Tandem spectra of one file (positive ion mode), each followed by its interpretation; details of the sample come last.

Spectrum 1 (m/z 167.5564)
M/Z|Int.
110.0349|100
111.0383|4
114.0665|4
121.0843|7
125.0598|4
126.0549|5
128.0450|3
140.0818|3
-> No annotation. RT 2.9 min. Collision energy 35.

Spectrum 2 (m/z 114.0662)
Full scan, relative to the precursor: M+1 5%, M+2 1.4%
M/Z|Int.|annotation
44.0495|13|C2H6N+ (C2H2N2O lost)
45.0528|1|
86.0713|6|C3H8N3+ (CO lost)
114.0662|100|C4H8N3O+ (precursor)
-> Ion C4H8N3O+, likely [M+H]+ of C4H7N3O; structure open. Confidence 0.81. RT 3.1 min. Collision energy 35.
Structure candidates for C4H7N3O [M+H]+, most likely first: Creatinine, CN1CC(=O)NC1=N, p=30%; not listed, p=70%

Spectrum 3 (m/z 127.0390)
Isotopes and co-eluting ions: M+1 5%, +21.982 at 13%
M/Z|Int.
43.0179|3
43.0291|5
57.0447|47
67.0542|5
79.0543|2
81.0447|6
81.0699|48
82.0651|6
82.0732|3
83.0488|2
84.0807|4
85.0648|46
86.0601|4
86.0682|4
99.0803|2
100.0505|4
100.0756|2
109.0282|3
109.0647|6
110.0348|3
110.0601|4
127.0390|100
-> Tentative composition C6H7O3+. Some main peaks are unassigned, so the spectrum may be mixed. RT 3.1 min. Collision energy 35.

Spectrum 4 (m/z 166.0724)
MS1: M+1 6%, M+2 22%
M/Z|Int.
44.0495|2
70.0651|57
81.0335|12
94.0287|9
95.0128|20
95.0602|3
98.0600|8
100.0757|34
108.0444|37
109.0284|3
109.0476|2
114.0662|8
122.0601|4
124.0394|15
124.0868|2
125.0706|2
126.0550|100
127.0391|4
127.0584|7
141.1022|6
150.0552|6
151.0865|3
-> Ion formula C6H8N5O+; adduct and structure open. This scan alone may not settle the call. RT 3.1 min. Collision energy 35.

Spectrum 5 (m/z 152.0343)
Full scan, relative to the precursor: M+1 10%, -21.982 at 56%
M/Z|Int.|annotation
65.0055|4|
89.0233|8|
95.0128|100|C5H3O2+ (C2H3NO lost)
96.0162|4|
107.0162|8|
107.0492|3|
110.0601|19|
124.0393|47|C6H6NO2+ (CO lost)
125.0710|2|
136.0393|5|
152.0341|2|C7H6NO3+ (precursor)
-> [M+H-H2O]+ of C7H7NO4; best candidate, uncertain: N-(2-furoyl)glycine, O=C(O)CNC(=O)c1ccco1. Confidence 0.53. RT 3.0 min. Collision energy 35.
Structure candidates for C7H7NO4 [M+H-H2O]+, most likely first: N-(2-furoyl)glycine, O=C(O)CNC(=O)c1ccco1, p=53%; not listed, p=47%

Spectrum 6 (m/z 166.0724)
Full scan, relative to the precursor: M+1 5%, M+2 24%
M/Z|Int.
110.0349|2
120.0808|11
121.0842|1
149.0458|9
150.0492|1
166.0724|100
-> Ion formula C6H8N5O+; adduct and structure open. RT 3.1 min. Collision energy 35.

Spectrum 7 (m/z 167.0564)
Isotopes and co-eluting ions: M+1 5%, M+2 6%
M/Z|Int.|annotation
108.0445|1|
110.0349|17|C4H4N3O+ (C2H3NO lost)
111.0383|1|
121.0842|1|
126.0550|3|
167.0564|100|C6H7N4O2+ (precursor)
-> [M+H]+ of C6H6N4O2; best candidate, uncertain: 1-Methylxanthine, Cn1c(=O)[nH]c2nc[nH]c2c1=O. Confidence 0.53. RT 3.0 min. Collision energy 35.
Structure candidates for C6H6N4O2 [M+H]+, most likely first: 1-Methylxanthine, Cn1c(=O)[nH]c2nc[nH]c2c1=O, p=53%; 3-imino-5-methylpyrrolo[3,4-c]pyrazole-4,6-diol, Cn1c(O)c2c(c1O)C(=N)N=N2, p=5%; 2-methoxy-1,7-dihydropurin-6-one, COc1nc2nc[nH]c2c(=O)[nH]1, p=3%; not listed, p=39%

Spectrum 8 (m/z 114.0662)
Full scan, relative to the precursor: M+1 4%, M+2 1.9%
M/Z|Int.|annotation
44.0495|13|C2H6N+ (C2H2N2O lost)
70.0651|1|
86.0713|6|C3H8N3+ (CO lost)
114.0662|100|C4H8N3O+ (precursor)
-> Ion C4H8N3O+, likely [M+H]+ of C4H7N3O; structure open. Confidence 0.78. RT 3.1 min. Collision energy 35.
Structure candidates for C4H7N3O [M+H]+, most likely first: Creatinine, CN1CC(=O)NC1=N, p=30%; not listed, p=70%

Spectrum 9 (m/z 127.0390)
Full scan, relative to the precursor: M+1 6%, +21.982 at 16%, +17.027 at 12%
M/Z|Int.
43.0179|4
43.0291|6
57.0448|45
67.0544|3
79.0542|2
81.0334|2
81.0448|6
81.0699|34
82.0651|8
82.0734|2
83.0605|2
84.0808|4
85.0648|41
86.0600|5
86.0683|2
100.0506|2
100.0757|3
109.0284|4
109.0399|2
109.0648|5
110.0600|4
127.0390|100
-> Tentative composition C6H7O3+. Some main peaks are unassigned, so the spectrum may be mixed. RT 3.1 min. Collision energy 35.

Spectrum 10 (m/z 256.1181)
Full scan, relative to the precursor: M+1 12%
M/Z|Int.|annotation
60.0808|7|C3H10N+ (C9H8O5 lost)
85.0284|100|C4H5O2+ (C8H13NO3 lost)
86.0318|4|
113.0234|4|
144.1018|4|
160.0758|15|C10H10NO+ (C2H8O4 lost)
197.0446|14|C9H9O5+ (C3H9N lost)
210.1124|2|
240.0327|15|
256.1182|21|C12H18NO5+ (precursor)
-> [M+H]+ of C12H17NO5; best candidate, uncertain: 2-furoylcarnitine, C[N+](C)(C)CC(CC(=O)[O-])OC(=O)c1ccco1. Confidence 0.64. RT 3.0 min. Collision energy 35.
Structure candidates for C12H17NO5 [M+H]+, most likely first: 2-furoylcarnitine, C[N+](C)(C)CC(CC(=O)[O-])OC(=O)c1ccco1, p=64%; not listed, p=36%

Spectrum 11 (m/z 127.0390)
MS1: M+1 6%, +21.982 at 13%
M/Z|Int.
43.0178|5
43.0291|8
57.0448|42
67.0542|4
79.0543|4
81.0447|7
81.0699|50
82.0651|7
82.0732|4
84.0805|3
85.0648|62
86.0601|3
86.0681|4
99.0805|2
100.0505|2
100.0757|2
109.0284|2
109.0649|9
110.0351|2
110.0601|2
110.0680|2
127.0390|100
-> Tentative composition C6H7O3+. Some main peaks are unassigned, so the spectrum may be mixed. RT 3.1 min. Collision energy 35.

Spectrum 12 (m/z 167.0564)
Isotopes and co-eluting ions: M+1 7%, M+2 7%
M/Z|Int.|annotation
108.0445|1|
110.0349|16|C4H4N3O+ (C2H3NO lost)
111.0383|1|
121.0841|1|
126.0550|2|
167.0564|100|C6H7N4O2+ (precursor)
-> [M+H]+ of C6H6N4O2; best candidate, uncertain: 1-Methylxanthine, Cn1c(=O)[nH]c2nc[nH]c2c1=O. Confidence 0.53. RT 3.0 min. Collision energy 35.
Structure candidates for C6H6N4O2 [M+H]+, most likely first: 1-Methylxanthine, Cn1c(=O)[nH]c2nc[nH]c2c1=O, p=53%; 3-imino-5-methylpyrrolo[3,4-c]pyrazole-4,6-diol, Cn1c(O)c2c(c1O)C(=N)N=N2, p=5%; 2-methoxy-1,7-dihydropurin-6-one, COc1nc2nc[nH]c2c(=O)[nH]1, p=3%; not listed, p=39%

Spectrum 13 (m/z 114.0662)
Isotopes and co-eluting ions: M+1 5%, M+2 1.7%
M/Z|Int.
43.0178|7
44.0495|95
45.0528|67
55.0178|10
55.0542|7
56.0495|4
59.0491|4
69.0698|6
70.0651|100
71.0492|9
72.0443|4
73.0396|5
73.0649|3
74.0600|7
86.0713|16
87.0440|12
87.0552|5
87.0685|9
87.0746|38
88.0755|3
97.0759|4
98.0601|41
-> Ion C4H8N3O+, likely [M+H]+ of C4H7N3O; structure open. RT 2.9 min. Collision energy 35.

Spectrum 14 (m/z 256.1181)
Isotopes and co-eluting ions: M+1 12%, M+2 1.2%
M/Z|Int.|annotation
60.0808|8|C3H10N+ (C9H8O5 lost)
85.0284|100|C4H5O2+ (C8H13NO3 lost)
86.0319|4|
113.0234|4|
144.1020|3|
160.0758|11|C10H10NO+ (C2H8O4 lost)
197.0446|14|C9H9O5+ (C3H9N lost)
240.0327|12|
256.1182|24|C12H18NO5+ (precursor)
-> [M+H]+ of C12H17NO5; best candidate, uncertain: 2-furoylcarnitine, C[N+](C)(C)CC(CC(=O)[O-])OC(=O)c1ccco1. Confidence 0.65. RT 3.0 min. Collision energy 35.
Structure candidates for C12H17NO5 [M+H]+, most likely first: 2-furoylcarnitine, C[N+](C)(C)CC(CC(=O)[O-])OC(=O)c1ccco1, p=65%; not listed, p=35%

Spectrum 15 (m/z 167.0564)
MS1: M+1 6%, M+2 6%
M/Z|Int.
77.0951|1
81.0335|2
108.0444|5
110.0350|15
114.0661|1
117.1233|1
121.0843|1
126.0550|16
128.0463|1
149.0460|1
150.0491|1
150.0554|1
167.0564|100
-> Ion C6H7N4O2+, likely [M+H]+ of C6H6N4O2; structure open. RT 3.0 min. Collision energy 35.

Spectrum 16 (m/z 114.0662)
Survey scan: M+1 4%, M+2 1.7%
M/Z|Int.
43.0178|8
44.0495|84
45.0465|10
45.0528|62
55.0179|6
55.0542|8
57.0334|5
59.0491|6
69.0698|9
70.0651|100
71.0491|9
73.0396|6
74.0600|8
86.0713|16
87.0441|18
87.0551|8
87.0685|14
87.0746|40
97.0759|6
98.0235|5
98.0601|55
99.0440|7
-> Ion C4H8N3O+, likely [M+H]+ of C4H7N3O; structure open. RT 2.9 min. Collision energy 35.

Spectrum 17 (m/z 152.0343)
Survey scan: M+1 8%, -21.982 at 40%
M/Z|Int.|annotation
65.0056|2|
89.0234|5|
93.0336|3|
95.0128|100|C5H3O2+ (C2H3NO lost)
96.0162|6|
107.0162|7|
107.0493|3|
110.0601|18|
124.0393|50|C6H6NO2+ (CO lost)
125.0599|4|
136.0394|5|
152.0341|2|C7H6NO3+ (precursor)
-> [M+H-H2O]+ of C7H7NO4; best candidate, uncertain: N-(2-furoyl)glycine, O=C(O)CNC(=O)c1ccco1. Confidence 0.63. RT 3.0 min. Collision energy 35.
Structure candidates, most likely first: N-(2-furoyl)glycine, O=C(O)CNC(=O)c1ccco1 as [M+H-H2O]+, p=63%; 2-(furan-2-yl)-4H-1,3-oxazol-5-one, O=C1CN=C(c2ccco2)O1 as [M+H]+, p=4%; not listed, p=33%

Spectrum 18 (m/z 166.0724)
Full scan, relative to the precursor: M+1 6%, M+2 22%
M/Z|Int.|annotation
110.0349|2|C4H4N3O+ (C2H4N2 lost)
120.0808|8|
149.0458|9|C6H5N4O+ (NH3 lost)
159.1865|1|
166.0723|100|C6H8N5O+ (precursor)
-> [M+H]+ of C6H7N5O; a weak lead is 1-Methylguanine, Cn1c(N)nc2nc[nH]c2c1=O or something close to it. Class: Imidazopyrimidines. Confidence 0.54. RT 3.1 min. Collision energy 35.
Structure candidates for C6H7N5O [M+H]+, most likely first: 1-Methylguanine, Cn1c(N)nc2nc[nH]c2c1=O, p=38%; O6-MeG, COc1nc(N)nc2nc[nH]c12, p=9%; 2-(methylamino)-1,7-dihydropurin-6-one, CNc1nc2nc[nH]c2c(=O)[nH]1, p=4%; not listed, p=49%

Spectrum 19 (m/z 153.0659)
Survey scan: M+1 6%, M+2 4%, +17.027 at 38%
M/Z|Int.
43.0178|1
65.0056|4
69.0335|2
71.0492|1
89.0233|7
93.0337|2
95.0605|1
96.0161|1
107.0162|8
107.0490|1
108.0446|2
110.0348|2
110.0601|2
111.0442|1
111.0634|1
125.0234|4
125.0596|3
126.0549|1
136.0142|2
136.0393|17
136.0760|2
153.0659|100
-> Ion C7H9N2O2+, likely [M+H]+ of C7H8N2O2; structure open. RT 2.9 min. Collision energy 35.

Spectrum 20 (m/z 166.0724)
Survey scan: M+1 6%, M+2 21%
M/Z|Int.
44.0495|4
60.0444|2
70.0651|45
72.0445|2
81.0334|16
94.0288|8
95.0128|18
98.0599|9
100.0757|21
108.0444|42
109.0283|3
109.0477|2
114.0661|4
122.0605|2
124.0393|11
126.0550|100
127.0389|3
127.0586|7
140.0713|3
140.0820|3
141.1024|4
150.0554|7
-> Ion formula C6H8N5O+; adduct and structure open. This scan alone may not settle the call. RT 3.1 min. Collision energy 35.

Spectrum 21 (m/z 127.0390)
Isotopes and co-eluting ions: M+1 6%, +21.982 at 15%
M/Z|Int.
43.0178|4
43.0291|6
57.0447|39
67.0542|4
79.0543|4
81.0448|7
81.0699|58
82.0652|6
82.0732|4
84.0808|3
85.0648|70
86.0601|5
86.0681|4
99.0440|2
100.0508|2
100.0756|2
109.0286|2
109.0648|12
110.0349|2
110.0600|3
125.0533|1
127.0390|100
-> Tentative composition C6H7O3+. Some main peaks are unassigned, so the spectrum may be mixed. RT 3.1 min. Collision energy 35.

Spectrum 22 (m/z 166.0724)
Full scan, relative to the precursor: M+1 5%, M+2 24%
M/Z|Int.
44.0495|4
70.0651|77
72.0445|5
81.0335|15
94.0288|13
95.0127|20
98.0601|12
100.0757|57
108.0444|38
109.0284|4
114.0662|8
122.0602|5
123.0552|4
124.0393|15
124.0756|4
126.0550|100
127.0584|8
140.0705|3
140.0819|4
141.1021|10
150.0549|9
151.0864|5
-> Ion formula C6H8N5O+; adduct and structure open. This scan alone may not settle the call. RT 3.1 min. Collision energy 35.

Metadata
Acquired on: Thermo Orbitrap Exploris 480
Sample: run type: pooled QC; chromatography: Reversed phase; ACQUITY UPLC HSS C18 (100 x 2.1mm,1.8um); material: Urine
Dataset: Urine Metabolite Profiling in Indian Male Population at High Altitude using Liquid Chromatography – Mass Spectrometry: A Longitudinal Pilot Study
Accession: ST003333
